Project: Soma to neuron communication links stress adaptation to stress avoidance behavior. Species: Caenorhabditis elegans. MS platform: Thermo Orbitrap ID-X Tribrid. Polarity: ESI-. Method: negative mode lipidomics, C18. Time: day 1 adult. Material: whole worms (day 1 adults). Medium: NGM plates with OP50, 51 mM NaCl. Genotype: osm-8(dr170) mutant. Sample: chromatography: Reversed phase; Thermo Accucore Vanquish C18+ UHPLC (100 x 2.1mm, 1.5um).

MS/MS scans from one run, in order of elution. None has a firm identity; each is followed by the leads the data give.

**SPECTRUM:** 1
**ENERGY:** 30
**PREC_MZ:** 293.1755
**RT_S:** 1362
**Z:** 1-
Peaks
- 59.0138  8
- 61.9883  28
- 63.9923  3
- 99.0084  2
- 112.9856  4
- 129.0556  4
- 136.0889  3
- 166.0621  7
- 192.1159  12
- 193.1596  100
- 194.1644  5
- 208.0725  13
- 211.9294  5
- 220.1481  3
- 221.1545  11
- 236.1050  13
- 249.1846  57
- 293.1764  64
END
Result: Composition C17H25O4-; not identified further. A better scan would help confirm this. Confidence 0.97.
Assigned peaks: m/z 59.0138 C2H3O2-; m/z 192.1159 C12H16O2-•; m/z 193.1596 C13H21O-; m/z 221.1545 C14H21O2- loss of C3H4O2; m/z 236.1050 C13H16O4-•; m/z 293.1764 precursor

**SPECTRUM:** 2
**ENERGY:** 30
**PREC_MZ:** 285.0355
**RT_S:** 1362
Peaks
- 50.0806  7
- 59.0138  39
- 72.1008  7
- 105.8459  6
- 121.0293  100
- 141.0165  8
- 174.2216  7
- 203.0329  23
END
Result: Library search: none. Ranked ion formulas (unconfirmed): C10H9N2O8- (score 0.18, explains 47%). The spectrum may be mixed.

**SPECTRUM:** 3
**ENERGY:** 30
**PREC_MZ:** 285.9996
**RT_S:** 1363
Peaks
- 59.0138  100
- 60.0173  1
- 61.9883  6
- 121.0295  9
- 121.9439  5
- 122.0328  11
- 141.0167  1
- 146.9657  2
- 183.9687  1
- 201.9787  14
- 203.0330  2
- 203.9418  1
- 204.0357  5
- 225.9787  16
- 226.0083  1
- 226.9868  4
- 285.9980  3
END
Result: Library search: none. Ranked ion formulas (unconfirmed): C6H10ClN3O6P- (score 0.19, explains 78%); C7H10Cl2N3O5- (score 0.10, explains 72%); C5H10N3O7P2- (score 0.10, explains 72%). Losses from the precursor: C2H4O2 to 225.9787.

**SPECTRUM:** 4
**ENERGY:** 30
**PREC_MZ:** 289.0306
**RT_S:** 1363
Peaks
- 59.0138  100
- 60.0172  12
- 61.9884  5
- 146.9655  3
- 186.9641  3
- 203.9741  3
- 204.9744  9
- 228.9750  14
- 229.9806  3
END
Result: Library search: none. No formula scored well. The spectrum may be mixed.

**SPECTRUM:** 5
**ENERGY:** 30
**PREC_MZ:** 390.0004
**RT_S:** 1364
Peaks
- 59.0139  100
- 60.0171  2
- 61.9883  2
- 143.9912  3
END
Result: Reads as salt cluster ion (C8H12NO11Na4-). Confidence 0.97. The spectrum may be mixed.

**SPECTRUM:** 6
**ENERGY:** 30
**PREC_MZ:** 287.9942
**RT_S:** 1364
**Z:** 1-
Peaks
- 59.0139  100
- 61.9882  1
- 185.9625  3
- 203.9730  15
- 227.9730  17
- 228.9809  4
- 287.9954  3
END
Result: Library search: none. Ranked ion formulas (unconfirmed): C8H8N3O5P2- (score 0.64, explains 100%). Top candidate: [M-H]- of C8H9N3O5P2. Under C8H8N3O5P2-: main product ions: 227.9730 C6H4N3O3P2-, 203.9730 C4H4N3O3P2-, 59.0139 C2H3O2-. Losses from the precursor: C2H4O2 to 227.9730.

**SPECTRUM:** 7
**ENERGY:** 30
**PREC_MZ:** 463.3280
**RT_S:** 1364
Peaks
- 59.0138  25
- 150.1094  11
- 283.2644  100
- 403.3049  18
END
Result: Ion formula probably C24H47O8-. This ion alone may not settle the call. Confidence 0.75. The spectrum may be mixed.
Assigned peaks: m/z 59.0138 C2H3O2-; m/z 283.2644 C18H35O2-

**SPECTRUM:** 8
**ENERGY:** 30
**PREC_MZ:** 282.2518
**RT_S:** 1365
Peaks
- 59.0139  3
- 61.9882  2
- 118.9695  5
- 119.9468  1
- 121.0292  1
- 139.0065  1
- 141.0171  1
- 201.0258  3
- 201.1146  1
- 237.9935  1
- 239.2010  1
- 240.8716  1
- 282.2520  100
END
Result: Ion formula probably C18H33O2-. The selected precursor is its M+1 isotope peak.

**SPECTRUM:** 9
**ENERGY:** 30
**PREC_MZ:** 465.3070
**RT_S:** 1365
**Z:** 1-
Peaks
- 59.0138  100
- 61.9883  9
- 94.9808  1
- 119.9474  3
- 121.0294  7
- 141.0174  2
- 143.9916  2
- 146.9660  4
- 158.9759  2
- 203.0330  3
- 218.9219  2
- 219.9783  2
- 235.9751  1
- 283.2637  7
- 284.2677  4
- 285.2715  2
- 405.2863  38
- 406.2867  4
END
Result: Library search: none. Ranked ion formulas (unconfirmed): C23H45O9- (score 0.54, explains 51%). Under C23H45O9-: fragments: 405.2863 C21H41O7-, 283.2637 C18H35O2-, 121.0294 C7H5O2-, 59.0138 C2H3O2-. Losses from the precursor: C2H4O2 to 405.2863.

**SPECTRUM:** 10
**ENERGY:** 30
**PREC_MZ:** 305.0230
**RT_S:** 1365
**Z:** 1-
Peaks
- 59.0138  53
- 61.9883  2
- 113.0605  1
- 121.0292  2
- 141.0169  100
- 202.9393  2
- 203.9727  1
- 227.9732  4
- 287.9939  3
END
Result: Reads as salt cluster ion (C8H12O8Na3-). Confidence 0.97.

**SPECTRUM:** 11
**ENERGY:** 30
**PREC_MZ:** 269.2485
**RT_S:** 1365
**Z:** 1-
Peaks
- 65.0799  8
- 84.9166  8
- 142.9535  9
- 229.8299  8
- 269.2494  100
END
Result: Ion formula probably C17H33O2-.

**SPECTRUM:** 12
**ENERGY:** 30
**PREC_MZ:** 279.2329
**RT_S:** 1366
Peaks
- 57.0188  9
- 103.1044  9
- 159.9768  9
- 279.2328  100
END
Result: Composition C18H31O2-; not identified further. A better scan would help confirm this.

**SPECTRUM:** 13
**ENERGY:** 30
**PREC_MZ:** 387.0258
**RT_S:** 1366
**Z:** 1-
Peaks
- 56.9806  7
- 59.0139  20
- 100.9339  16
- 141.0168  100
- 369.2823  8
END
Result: Reads as salt cluster ion (C10H15O10Na4-). Confidence 0.86.

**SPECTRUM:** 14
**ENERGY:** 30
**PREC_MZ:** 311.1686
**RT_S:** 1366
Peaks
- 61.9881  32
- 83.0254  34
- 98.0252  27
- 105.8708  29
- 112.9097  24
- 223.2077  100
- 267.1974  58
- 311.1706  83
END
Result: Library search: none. No formula scored well. The spectrum may be mixed.

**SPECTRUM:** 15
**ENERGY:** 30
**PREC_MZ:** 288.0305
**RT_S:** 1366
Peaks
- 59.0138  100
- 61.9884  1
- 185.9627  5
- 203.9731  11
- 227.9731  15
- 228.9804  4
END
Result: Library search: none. Ranked ion formulas (unconfirmed): C11H12Cl2N3O2- (score 0.18, explains 86%). The spectrum may be mixed.

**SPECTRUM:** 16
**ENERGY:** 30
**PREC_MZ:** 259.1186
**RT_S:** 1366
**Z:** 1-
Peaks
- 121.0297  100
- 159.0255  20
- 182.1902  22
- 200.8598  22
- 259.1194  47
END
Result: Ion formula probably C12H19O6-. Confidence 0.72.
Assigned peaks: m/z 121.0297 C7H5O2-; m/z 259.1194 precursor

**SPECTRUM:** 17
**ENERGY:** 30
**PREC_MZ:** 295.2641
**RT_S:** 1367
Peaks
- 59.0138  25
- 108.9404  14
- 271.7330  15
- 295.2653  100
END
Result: Ion formula probably C19H35O2-.

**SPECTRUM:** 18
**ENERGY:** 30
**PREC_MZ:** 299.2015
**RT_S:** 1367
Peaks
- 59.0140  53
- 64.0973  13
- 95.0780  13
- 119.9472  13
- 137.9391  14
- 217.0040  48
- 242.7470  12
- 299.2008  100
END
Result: Ion formula probably C20H27O2-. A better scan would help confirm this. The spectrum may be mixed.

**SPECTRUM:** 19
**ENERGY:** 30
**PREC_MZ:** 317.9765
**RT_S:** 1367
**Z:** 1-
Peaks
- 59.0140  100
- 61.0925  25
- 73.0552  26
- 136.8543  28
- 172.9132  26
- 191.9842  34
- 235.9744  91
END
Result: Reads as salt cluster ion (C6H11NO8PNaK-). A better scan would help confirm this. Confidence 0.93.

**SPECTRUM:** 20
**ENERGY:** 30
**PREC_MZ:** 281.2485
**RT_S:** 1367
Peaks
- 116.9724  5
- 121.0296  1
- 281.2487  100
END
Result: Ion formula probably C18H33O2-. A better scan would help confirm this.

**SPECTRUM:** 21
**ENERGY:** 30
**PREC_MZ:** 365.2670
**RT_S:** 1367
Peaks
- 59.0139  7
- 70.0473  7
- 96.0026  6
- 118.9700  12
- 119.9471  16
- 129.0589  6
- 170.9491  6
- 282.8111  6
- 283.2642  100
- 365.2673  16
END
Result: Ion formula probably C20H38NaO4-. This ion alone may not settle the call. Confidence 0.70.
Assigned peaks: m/z 59.0139 C2H3O2-; m/z 283.2642 C18H35O2- loss of C2H3NaO2; m/z 365.2673 precursor

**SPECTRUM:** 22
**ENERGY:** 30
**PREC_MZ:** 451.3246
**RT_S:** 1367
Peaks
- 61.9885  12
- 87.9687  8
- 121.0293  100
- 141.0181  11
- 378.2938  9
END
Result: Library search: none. Ranked ion formulas (unconfirmed): C27H47O3S- (score 0.25, explains 44%).

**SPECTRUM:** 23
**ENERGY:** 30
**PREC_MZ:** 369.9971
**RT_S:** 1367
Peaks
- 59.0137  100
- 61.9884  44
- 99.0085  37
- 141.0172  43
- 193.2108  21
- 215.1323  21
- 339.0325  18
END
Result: Reads as magnesium adduct ion (MgC16H9NO6Cl-). Confidence 0.51. The spectrum may be mixed.

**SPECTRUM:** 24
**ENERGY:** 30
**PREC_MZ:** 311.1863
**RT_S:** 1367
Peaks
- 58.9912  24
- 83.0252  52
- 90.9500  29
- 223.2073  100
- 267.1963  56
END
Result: Ion formula probably C17H27O5-. Confidence 0.87. The spectrum may be mixed.
Assigned peaks: m/z 223.2073 C15H27O- loss of C2O4; m/z 267.1963 C16H27O3- loss of CO2

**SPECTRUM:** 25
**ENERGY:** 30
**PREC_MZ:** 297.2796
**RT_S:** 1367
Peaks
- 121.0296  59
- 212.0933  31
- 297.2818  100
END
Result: Ion formula probably C19H37O2-. The spectrum may be mixed.
